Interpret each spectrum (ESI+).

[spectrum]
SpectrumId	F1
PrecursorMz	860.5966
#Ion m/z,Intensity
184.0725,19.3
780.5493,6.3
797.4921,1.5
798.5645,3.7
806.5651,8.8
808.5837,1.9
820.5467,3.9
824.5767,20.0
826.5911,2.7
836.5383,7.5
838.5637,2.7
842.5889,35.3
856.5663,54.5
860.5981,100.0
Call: Precursor loses H2O to 842.5889, 2 H2O to 824.5767, 3 H2O to 806.5651. Observed at 4.0 min.

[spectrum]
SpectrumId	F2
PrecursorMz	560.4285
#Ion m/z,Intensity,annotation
135.1188,5.6,
147.1167,5.6,C11H15+
161.1320,6.5,C12H17+
174.1502,6.8,
297.2777,31.8,C19H37O2+
307.1091,4.7,
312.3258,35.7,C20H42NO+
313.3306,5.0,
363.1690,9.1,
369.3507,97.7,C27H45+
430.3884,100.0,C25H52NO4+
475.2954,10.1,
492.3940,8.0,
560.4295,31.4,precursor
Call: Ion formula probably C34H58NO5+. Confidence 0.79. Observed at 4.1 min.
Candidates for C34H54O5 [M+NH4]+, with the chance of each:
CC(C)CCCC(C)C1CCC2C3CC=C4CC(OC(=O)CCC(=O)CCC(=O)O)CCC4(C)C3CCC12C (7%)
CC(C)CCCC(C)C1CCC2C3CC=C4CC(OC(=O)CC5OC(C)(C)OC5=O)CCC4(C)C3CCC12C (3%)
other (90%)

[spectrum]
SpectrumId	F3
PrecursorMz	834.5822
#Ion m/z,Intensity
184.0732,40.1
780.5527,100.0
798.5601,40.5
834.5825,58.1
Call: Precursor loses 2 H2O to 798.5601, 3 H2O to 780.5527. Observed at 4.1 min.

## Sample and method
Species: Homo sapiens
Material: plasma
Title: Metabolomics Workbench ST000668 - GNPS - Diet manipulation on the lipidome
